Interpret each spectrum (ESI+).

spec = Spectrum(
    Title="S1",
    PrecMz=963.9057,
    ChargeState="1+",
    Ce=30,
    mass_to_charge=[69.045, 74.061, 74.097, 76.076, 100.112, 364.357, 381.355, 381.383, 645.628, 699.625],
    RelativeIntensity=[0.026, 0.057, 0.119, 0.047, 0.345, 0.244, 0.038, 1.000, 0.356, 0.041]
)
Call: Low-mass fragments fit 100.112 C6H14N+, 74.097 C4H12N+, 74.061 C3H8NO+. No confident formula. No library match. RT 943 s.

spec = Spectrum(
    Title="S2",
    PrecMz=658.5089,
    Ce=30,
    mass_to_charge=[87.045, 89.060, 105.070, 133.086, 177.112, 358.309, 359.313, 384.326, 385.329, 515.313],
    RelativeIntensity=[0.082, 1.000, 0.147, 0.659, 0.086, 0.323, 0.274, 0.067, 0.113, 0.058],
    ann=["C4H7O2+", "C4H9O2+", "C8H9+", "C6H13O3+", "C8H17O4+", "", "", "", "", ""]
)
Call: C33H72NO11+; most likely C33H68O11 as [M+NH4]+. No structure assigned. (p = 0.74). RT 946 s.
Ranked candidates for C33H68O11 [M+NH4]+: C13-Alcohol-10-ethoxylate, CCCCCCCCCCCCCOCCOCCOCCOCCOCCOCCOCCOCCOCCOCCO: 38%; something else: 62%

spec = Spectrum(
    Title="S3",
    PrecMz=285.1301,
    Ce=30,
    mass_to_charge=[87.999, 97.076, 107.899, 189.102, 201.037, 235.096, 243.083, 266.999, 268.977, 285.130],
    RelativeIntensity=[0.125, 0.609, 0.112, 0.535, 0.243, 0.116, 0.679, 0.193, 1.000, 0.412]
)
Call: Precursor loses C3H6 to 243.083. No confident formula. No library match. RT 945 s.

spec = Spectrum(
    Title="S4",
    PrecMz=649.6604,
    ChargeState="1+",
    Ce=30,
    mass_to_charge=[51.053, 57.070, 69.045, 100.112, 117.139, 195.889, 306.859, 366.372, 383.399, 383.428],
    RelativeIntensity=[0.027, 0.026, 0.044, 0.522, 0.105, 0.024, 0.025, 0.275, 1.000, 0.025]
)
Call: The ion is C42H85N2O2+. RT 944 s.

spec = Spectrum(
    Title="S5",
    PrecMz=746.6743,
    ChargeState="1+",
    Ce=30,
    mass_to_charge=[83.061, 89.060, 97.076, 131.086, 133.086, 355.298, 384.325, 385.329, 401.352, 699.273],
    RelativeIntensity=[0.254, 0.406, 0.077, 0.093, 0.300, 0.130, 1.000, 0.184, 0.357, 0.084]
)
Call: Low-mass fragments fit 133.086 C6H13O3+, 131.086 C10H11+, 97.076 C5H9N2+, 89.060 C4H9O2+, 83.061 C4H7N2+. Commonly read as 133.086 (polyethylene glycol unit), 89.060 (polyethylene glycol unit), though other structures fit. No confident formula. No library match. RT 945 s.

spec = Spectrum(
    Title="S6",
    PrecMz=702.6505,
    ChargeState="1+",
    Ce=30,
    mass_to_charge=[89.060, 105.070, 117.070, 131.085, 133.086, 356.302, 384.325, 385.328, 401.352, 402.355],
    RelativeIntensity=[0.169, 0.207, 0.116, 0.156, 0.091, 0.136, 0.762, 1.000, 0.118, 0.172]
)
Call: Low-mass fragments fit 133.086 C6H13O3+, 131.085 C10H11+, 117.070 C9H9+, 105.070 C8H9+, 89.060 C4H9O2+. Commonly read as 89.060 (polyethylene glycol unit), though other structures fit. No confident formula. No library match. The spectrum may be mixed. RT 944 s.

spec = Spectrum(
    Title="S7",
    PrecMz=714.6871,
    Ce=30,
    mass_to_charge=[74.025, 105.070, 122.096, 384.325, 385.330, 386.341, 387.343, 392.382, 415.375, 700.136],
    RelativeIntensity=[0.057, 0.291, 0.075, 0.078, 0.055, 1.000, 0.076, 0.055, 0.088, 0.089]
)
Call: Low-mass fragments fit 122.096 C8H12N+, 105.070 C8H9+. No confident formula. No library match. RT 944 s.

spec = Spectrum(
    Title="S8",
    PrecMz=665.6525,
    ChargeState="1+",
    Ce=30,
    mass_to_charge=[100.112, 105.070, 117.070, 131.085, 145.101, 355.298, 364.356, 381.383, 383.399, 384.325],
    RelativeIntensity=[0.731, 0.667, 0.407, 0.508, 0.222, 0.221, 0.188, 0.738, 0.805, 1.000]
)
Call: C42H85N2O3+; most likely C42H84N2O3 as [M+H]+. No structure assigned. RT 946 s.

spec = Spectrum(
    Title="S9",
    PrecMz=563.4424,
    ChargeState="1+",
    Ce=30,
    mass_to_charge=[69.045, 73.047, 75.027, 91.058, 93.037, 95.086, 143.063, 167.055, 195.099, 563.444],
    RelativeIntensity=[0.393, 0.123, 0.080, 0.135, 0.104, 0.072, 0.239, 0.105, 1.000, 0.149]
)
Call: Low-mass fragments fit 95.086 C7H11+, 69.045 C3H5N2+. No confident formula. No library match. RT 943 s.

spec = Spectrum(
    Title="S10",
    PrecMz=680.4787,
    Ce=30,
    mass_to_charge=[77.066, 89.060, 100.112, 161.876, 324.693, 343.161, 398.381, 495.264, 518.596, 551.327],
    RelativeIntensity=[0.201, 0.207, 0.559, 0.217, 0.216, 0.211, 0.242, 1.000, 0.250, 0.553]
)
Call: Low-mass fragments fit 100.112 C6H14N+, 89.060 C4H9O2+. Commonly read as 89.060 (polyethylene glycol unit), though other structures fit. No confident formula. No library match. RT 944 s.

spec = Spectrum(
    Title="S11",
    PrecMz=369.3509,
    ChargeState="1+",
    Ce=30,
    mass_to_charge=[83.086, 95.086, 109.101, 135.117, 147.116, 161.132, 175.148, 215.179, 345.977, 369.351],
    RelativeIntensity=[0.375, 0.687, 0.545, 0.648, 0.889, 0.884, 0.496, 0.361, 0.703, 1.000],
    ann=["C6H11+", "C7H11+", "C8H13+", "C10H15+", "C11H15+", "C12H17+", "C13H19+ (loss of C14H26)", "C16H23+ (loss of C11H22)", "", "C27H45+ precursor"]
)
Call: [M+H-2H2O]+ of C27H48O2; a weak lead is 5-beta-cholestan-3-beta,6-beta-diol, CC(C)CCCC(C)C1CCC2C3CC(O)C4CC(O)CCC4(C)C3CCC12C or something close to it. Class: Steroids and steroid derivatives. (p = 0.65). RT 945 s.
Ranked candidates: Cholesterol, CC(C)CCCC(C)C1CCC2C3CC=C4CC(O)CCC4(C)C3CCC12C as [M+H-H2O]+: 30%; 5-beta-cholestan-3-beta,6-beta-diol, CC(C)CCCC(C)C1CCC2C3CC(O)C4CC(O)CCC4(C)C3CCC12C as [M+H-2H2O]+: 5%; something else: 65%

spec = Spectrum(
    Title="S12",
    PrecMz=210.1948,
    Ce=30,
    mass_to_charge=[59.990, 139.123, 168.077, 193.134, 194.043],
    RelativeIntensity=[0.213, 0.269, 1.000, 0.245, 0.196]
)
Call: Low-mass fragments fit 139.123 C8H15N2+. No confident formula. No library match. RT 944 s.

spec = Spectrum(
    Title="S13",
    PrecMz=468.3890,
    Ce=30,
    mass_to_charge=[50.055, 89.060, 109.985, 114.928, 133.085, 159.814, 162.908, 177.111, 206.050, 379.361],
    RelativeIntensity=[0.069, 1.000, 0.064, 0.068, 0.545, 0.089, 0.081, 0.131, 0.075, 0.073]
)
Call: C24H54NO7+; most likely C24H50O7 as [M+NH4]+. No structure assigned. Class: Organooxygen compounds. (p = 0.84). RT 943 s.
Ranked candidates for C24H50O7 [M+NH4]+: Hexaethylene glycol monododecyl ether, CCCCCCCCCCCCOCCOCCOCCOCCOCCOCCO: 9%; CCCCCCCCCCC(C)OCCOCCOCCOCCOCCOCCO (in silico): 5%; CCCCCCCC(CCCC)OCCOCCOCCOCCOCCOCCO: 4%; something else: 82%

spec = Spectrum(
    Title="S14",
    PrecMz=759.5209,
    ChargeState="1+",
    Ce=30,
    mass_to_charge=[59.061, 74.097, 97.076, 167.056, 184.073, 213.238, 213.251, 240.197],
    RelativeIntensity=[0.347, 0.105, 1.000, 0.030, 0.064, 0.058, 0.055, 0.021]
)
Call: Low-mass fragments fit 97.076 C5H9N2+, 74.097 C4H12N+. No confident formula. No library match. RT 945 s.

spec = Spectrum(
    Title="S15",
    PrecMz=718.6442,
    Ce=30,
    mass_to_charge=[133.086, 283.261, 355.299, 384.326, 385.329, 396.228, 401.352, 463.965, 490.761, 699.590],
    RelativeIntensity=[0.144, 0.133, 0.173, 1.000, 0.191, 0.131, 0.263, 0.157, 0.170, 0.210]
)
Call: Low-mass fragments fit 133.086 C6H13O3+. No confident formula. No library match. RT 943 s.

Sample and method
MS platform: Thermo Q Exactive HF-X Orbitrap
Run type: pooled QC
Method: reversed phase C30, polarity switching
Run details: sample source: Plasma VLDL Fraction; sec fraction: QC Pool; chromatography: Reversed phase; Thermo Accucore C30 (150 x 2.1 mm, 2.6 µm); material: Blood (plasma)
Project: Lipidomics characterization from plasma VLDL fractions isolated from human PNPLA3 wild type and human PNPLA3(I148M) knock in mice.
Accession: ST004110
